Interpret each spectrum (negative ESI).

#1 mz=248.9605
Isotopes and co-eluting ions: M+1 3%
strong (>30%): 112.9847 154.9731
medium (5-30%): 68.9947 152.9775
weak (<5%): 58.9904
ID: Reads as inorganic or metal-containing ion. Estimated probability 0.80. Retention time: 0.7 min. Collision energy 30.

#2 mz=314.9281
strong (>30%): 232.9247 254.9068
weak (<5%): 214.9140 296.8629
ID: Reads as inorganic or metal-containing ion. Estimated probability 0.80. Retention time: 0.7 min. Collision energy 30.

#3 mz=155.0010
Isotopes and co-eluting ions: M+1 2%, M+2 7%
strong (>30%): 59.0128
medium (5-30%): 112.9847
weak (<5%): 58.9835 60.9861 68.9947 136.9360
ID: Tentative formulas, best first: C3H7O5S-, score 0.63. The first would be C3H8O5S as [M-H]-. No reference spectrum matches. Retention time: 0.7 min. Collision energy 30.

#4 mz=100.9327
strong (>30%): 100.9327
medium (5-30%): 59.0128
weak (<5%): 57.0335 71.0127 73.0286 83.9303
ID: No formula scored well. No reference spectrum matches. Retention time: 0.7 min. Collision energy 30.

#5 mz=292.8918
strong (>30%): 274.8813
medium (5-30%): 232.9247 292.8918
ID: Reads as inorganic or metal-containing ion. Estimated probability 0.80. Retention time: 0.7 min. Collision energy 30.

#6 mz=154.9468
strong (>30%): 59.0128 [C2H3O2- loss of O2S2] 154.9466 [C2H3O4S2- (precursor)]
weak (<5%): 112.9846
ID: Best ion formula, uncertain: C2H3O4S2-. Estimated probability 0.69. The spectrum may be mixed. Retention time: 0.7 min. Collision energy 30.

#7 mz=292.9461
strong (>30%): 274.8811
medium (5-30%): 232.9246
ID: Reads as inorganic or metal-containing ion. Estimated probability 0.80. The spectrum may be mixed. Retention time: 0.7 min. Collision energy 30.

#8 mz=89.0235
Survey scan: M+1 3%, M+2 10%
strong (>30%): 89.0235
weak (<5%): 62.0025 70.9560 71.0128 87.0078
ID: C3H5O3-; most likely C3H6O3 as [M-H]-. No structure assigned. Retention time: 0.7 min. Collision energy 30.

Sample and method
Organism or sample type: Mus musculus
Mass spectrometer: Thermo Q Exactive HF-X Orbitrap
Study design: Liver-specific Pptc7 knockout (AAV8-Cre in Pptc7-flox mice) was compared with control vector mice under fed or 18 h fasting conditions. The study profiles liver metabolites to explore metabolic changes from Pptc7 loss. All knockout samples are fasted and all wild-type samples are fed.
Extract: acetonitrile/methanol/water 4/4/2
Material: Liver
Method: HILIC negative mode
Treatment: fasting 18 h
Genotype: hepatic Pptc7 knockout
Title: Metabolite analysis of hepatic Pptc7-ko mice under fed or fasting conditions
